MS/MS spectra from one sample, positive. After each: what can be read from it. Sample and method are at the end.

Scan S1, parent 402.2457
402.245 100 C16H32N7O5+ precursor
385.220 13 C16H29N6O5+ (NH3 lost)
200.140 30 C9H18N3O2+
183.113 8 C9H15N2O2+
175.119 55 C6H15N4O2+
158.092 9 C6H12N3O2+
156.113 7 C7H14N3O+
116.071 22 C5H10NO2+
112.087 7 C5H10N3+
86.096 38 C5H12N+
84.081 25 C5H10N+
72.081 15 C4H10N+
70.065 37 C4H8N+
60.056 14
What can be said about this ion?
Likely formula C16H31N7O5 ([M+H]+, ion C16H32N7O5+). Class: Polypeptides. RT = 0.4 min.
Ranked candidates for C16H31N7O5 [M+H]+: Asn-Leu-Arg, CC(C)CC(NC(=O)C(N)CC(N)=O)C(=O)NC(CCCN=C(N)N)C(=O)O 10%; asparagylisoleucylarginine, CCC(C)C(NC(=O)C(N)CC(N)=O)C(=O)NC(CCCN=C(N)N)C(=O)O 7%; something else 83%

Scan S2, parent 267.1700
267.170 84 C14H23N2O3+ precursor
250.144 24 C14H20NO3+ (NH3 lost)
250.071 17
222.076 10
208.060 12
181.097 7 C9H13N2O2+ (C5H10O lost)
150.056 7 C8H8NO2+
136.062 9
123.044 24 C7H7O2+
120.081 7 C8H10N+
103.123 10 C5H15N2+
86.097 100 C5H12N+
84.081 23 C5H10N+
70.065 9 C4H8N+
Annotation?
Tentatively N-(5-aminopentyl)-3-(3,4-dihydroxyphenyl)propanamide, NCCCCCNC(=O)CCc1ccc(O)c(O)c1 (C14H22N2O3, [M+H]+). RT = 0.6 min.
Ranked candidates for C14H22N2O3 [M+H]+: N-(5-aminopentyl)-3-(3,4-dihydroxyphenyl)propanamide, NCCCCCNC(=O)CCc1ccc(O)c(O)c1 68%; something else 32%

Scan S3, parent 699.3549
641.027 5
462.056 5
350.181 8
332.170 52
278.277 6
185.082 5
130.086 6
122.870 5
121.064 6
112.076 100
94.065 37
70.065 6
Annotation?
Fragments with one fitting formula: 130.086 C6H12NO2+, 112.076 C6H10NO+, 94.065 C6H8N+, 70.065 C4H8N+. No formula scored well. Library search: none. RT = 2.6 min

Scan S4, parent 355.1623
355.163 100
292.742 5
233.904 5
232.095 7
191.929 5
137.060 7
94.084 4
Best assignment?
Ion formula probably C18H24N2NaO4+. RT = 3.5 min

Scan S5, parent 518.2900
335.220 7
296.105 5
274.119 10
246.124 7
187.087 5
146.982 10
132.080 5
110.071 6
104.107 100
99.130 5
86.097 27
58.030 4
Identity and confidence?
Fragments with one fitting formula: 110.071 C5H8N3+, 104.107 C5H14NO+, 86.097 C5H12N+. No formula scored well. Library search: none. RT = 3.7 min

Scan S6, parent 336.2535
336.254 100 C20H34NO3+ precursor
327.673 4
325.149 9
292.226 8 C18H30NO2+ (C2H4O lost)
274.216 6 C18H28NO+ (C2H6O2 lost)
238.756 4
126.092 30 C7H12NO+
125.084 8
124.076 18 C7H10NO+
97.135 3
83.086 6 C6H11+
55.055 5 C4H7+
Identity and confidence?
Likely formula C20H33NO3 ([M+H]+, ion C20H34NO3+). RT = 3.8 min

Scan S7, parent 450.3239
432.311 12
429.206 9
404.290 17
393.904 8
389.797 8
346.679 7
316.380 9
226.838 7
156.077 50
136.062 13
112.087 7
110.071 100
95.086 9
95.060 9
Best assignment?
Fragments with one fitting formula: 136.062 C5H6N5+, 112.087 C5H10N3+, 110.071 C5H8N3+, 95.086 C7H11+, 95.060 C5H7N2+. Candidate ion formulas, none certain: C25H45N3O2P+ 0.17. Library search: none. RT = 3.9 min

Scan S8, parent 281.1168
281.117 21 C18H17O3+ precursor
263.107 23 C18H15O2+ (H2O lost)
149.059 10 C9H9O2+
133.065 100 C9H9O+
56.046 4
Best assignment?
Ion formula C18H17O3+; adduct and structure open. RT = 4.3 min.
Ranked candidates for C18H18O4 [M+H-H2O]+: Enterolactone, O=C1OCC(Cc2cccc(O)c2)C1Cc1cccc(O)c1 30%; something else 70%

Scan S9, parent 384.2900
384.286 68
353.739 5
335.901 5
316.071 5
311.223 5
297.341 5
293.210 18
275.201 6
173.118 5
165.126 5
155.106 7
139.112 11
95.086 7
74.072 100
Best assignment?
Fragments with one fitting formula: 139.112 C9H15O+, 95.086 C7H11+, 74.072 C2H8N3+. No formula scored well. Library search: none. RT = 4.3 min

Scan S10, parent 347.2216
347.222 100 C21H31O4+ precursor
329.210 23
311.198 11
303.196 4 C19H27O3+ (C2H4O lost)
265.196 4 C20H25+ (CH6O4 lost)
265.143 6 C15H21O4+ (C6H10 lost)
251.179 4 C19H23+ (C2H8O4 lost)
159.117 7 C12H15+
151.075 15 C9H11O2+
149.133 6 C11H17+
135.117 19 C10H15+
109.101 5 C8H13+
95.086 4 C7H11+
81.070 5 C6H9+
What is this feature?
Ion formula C21H31O4+; adduct and structure open. Class: Steroids and steroid derivatives. RT = 4.4 min

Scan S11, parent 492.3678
492.370 6 C29H50NO5+ precursor
486.331 4
474.359 17 C29H48NO4+ (H2O lost)
456.347 65 C29H46NO3+ (2 H2O lost)
339.267 7
308.222 4
250.011 3
200.128 6 C10H18NO3+
159.117 4
118.087 22 C5H12NO2+
109.101 3
101.060 4
100.076 100 C5H10NO+
81.070 3
Best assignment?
Likely Val-DCA, CC(C)C(NC(=O)CCC(C)C1CCC2C3CCC4CC(O)CCC4(C)C3CC(O)C12C)C(=O)O or a close isomer (C29H49NO5, [M+H]+). Class: Steroids and steroid derivatives. RT = 5.3 min

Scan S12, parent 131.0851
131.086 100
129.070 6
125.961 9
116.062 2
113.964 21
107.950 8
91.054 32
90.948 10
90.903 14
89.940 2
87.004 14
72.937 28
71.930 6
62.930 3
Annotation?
Ion formula probably C10H11+. RT = 5.4 min

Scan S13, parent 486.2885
445.293 11
374.085 2
361.275 12 C23H37O3+
209.995 3
173.798 2
172.889 2
151.076 2
126.022 100 C2H8NO3S+
123.044 33 C7H7O2+
108.011 4
What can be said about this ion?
Likely formula C25H43NO6S ([M+H]+, ion C25H44NO6S+). RT = 5.6 min.
Ranked candidates for C25H43NO6S [M+H]+: O=C(CCCCCCCCCCCCCCCCc1ccc(O)c(O)c1)NCCS(=O)(=O)O (in silico) 8%; O=C(CCCCCCCCCCCCCCCCc1cc(O)cc(O)c1)NCCS(=O)(=O)O (in silico) 4%; something else 88%

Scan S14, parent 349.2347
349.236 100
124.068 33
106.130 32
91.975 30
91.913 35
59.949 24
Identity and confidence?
Ion formula probably C19H34NaO4+. This ion alone may not settle the call. RT = 5.9 min

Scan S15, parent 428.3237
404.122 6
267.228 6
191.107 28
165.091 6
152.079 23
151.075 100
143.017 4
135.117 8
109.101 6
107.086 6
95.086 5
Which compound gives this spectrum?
Ion formula C28H43O3+; adduct and structure open. Class: Prenol lipids. What was isolated is the M+1 isotope of that ion. RT = 6.9 min

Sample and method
Organism or sample type: Mus musculus
Instrument: Q Exactive
This injection: latitude and longitude as deposited: 40.10 N, 107.25 W; method: C18 reverse phase, positive mode, Q Exactive; material: feces; setting: normal light:dark cycle; strain: C57BL/6N; time: day 62; social defeat: SHC; treatment: vehicle (borate-buffered saline)
Project: ONR Primary - Stool
Tags: GNPS, stool, sleep, metabolomics
